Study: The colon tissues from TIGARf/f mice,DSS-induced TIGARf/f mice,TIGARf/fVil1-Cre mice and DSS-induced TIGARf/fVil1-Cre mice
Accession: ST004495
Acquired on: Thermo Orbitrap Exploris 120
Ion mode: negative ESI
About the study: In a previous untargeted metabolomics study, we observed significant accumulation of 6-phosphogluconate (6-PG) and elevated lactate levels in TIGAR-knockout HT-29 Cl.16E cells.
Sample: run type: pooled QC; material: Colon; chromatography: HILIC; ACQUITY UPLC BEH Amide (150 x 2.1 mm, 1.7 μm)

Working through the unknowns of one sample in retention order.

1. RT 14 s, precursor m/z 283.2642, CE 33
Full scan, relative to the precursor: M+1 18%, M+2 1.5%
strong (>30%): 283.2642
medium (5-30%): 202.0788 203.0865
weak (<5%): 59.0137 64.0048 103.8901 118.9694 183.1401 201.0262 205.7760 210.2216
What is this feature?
Ion C18H35O2-, likely [M-H]- of C18H36O2; structure open.

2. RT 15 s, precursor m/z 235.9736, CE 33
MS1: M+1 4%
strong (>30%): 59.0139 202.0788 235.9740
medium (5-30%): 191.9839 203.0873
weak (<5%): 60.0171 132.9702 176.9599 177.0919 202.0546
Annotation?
Neutral losses: CO2 to 191.9839. Formula: undetermined. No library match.

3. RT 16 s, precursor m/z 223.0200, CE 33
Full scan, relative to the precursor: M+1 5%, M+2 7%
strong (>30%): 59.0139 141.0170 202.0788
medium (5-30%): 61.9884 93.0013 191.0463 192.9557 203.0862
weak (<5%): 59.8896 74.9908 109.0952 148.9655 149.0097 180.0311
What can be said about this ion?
Probably not a sample metabolite as such: salt cluster ion, C6H9O6Na2-. Confidence 0.97.

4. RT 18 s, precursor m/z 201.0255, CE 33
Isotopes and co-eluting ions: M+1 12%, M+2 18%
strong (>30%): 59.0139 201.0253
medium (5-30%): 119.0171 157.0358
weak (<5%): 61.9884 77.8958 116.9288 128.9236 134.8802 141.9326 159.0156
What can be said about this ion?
Candidate ion formulas, none certain: C5H13O4S2- (49% of fragment height). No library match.

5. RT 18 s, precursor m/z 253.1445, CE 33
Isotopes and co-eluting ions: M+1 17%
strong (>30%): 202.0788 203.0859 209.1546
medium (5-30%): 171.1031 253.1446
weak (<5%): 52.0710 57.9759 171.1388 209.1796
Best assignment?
Tentatively C=C1C(=O)OC(CCCCCCCC)C1C(=O)O or a related isomer (C14H22O4, [M-H]-).

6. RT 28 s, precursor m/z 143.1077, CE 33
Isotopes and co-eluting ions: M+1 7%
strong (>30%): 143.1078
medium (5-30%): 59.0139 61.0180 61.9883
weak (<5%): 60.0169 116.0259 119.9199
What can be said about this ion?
The ion is C8H15O2-.

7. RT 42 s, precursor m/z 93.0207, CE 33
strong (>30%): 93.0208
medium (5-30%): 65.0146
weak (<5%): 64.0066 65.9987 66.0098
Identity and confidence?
Ion C3HN4-, likely [M-H]- of C3H2N4; structure open.

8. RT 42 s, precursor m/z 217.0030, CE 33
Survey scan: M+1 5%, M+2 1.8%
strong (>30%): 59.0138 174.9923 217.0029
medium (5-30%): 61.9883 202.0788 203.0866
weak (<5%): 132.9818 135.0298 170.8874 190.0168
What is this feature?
Neutral losses: C2H2O to 174.9923. Low-mass fragments fit 59.0138 C2H3O2-. Formula: undetermined. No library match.

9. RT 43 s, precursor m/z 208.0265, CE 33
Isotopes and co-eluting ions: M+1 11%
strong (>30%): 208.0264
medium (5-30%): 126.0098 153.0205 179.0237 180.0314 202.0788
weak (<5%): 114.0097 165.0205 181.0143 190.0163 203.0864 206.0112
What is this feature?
Neutral losses: CO to 180.0314, HNCO to 165.0205. Formula: undetermined. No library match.

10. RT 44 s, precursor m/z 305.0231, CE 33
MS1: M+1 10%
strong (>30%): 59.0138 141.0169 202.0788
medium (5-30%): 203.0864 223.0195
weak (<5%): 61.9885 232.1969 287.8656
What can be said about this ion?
Probably not a sample metabolite as such: salt cluster ion, C8H12O8Na3-. Confidence 0.97.

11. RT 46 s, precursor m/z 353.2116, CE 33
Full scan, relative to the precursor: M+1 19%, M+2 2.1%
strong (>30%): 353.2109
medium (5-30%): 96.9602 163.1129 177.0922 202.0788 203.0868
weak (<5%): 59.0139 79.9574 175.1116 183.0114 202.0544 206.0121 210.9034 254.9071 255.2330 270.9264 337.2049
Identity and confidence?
Low-mass fragments fit 163.1129 C11H15O-. Candidate ion formulas, none certain: C23H29O3- (33% of fragment height). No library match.

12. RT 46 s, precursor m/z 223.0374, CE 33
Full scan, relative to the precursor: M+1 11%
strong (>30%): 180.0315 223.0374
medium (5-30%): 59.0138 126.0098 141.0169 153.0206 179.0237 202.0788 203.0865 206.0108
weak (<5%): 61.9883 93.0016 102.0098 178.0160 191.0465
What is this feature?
Neutral losses: NH3 to 206.0108, HNCO to 180.0315. Low-mass fragments fit 59.0138 C2H3O2-. Formula: undetermined. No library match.

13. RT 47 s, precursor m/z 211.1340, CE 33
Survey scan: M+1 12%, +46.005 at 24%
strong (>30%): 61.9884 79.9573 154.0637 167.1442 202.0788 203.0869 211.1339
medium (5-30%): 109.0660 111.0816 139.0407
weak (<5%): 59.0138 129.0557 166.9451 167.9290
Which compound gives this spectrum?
The ion is C12H19O3-.

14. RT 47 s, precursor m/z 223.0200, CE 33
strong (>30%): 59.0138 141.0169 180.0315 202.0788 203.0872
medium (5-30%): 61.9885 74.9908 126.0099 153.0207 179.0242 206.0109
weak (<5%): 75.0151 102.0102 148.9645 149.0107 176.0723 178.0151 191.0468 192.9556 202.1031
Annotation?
Probably not a sample metabolite as such: salt cluster ion, C6H9O6Na2-. Confidence 0.97. The spectrum may be mixed.

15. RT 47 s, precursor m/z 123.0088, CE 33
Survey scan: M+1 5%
strong (>30%): 95.0139 [C5H3O2- (loss of CO)] 123.0089 [C6H3O3- (precursor)]
medium (5-30%): 79.9574 94.9811
weak (<5%): 51.0241 [C4H3- (loss of C2O3)] 71.9603
Identity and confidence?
Ion C6H3O3-, likely [M-H]- of C6H4O3; structure open. Confidence 0.82.
Possible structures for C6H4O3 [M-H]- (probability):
- 2,5-Furandicarboxaldehyde, O=Cc1ccc(C=O)o1: 0.34
- 6-oxopyran-3-carbaldehyde, O=Cc1ccc(=O)oc1: 0.06
- 3-Hydroxy-o-benzochinon, O=C1C=CC=C(O)C1=O: 0.06
- none of these: 0.54

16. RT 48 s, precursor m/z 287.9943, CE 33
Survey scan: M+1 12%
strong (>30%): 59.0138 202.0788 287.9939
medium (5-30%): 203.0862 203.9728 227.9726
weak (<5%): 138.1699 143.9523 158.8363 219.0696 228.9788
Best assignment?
Neutral losses: C2H4O2 to 227.9726. Low-mass fragments fit 59.0138 C2H3O2-. Formula: undetermined. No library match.
